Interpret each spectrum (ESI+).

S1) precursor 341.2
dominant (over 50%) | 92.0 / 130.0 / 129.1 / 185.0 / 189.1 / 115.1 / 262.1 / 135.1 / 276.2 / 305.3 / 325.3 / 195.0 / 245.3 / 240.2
Best ion formula, uncertain: C18H33N2O4+. Another ion of the same compound would help confirm this. It comes off at 305 s.

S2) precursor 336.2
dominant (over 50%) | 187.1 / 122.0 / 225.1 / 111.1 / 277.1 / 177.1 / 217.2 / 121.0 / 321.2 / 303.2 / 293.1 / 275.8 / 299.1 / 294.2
Best ion formula, uncertain: C18H35NNaO3+. Another ion of the same compound would help confirm this. It comes off at 279 s.

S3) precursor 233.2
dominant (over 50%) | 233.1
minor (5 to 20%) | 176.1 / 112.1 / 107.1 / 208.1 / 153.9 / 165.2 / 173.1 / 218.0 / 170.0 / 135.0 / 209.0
Best ion formula, uncertain: C13H22NaO2+. Another ion of the same compound would help confirm this. It comes off at 261 s.

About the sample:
Source: Homo sapiens
Mass spectrometer: maXis
Preparation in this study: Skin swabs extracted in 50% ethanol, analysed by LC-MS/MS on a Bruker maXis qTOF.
Material: facial skin swab
Time: day 6
Dataset: 3D molecular analysis of skin surface Time Course -man-Face. MS/MS Data
Accession: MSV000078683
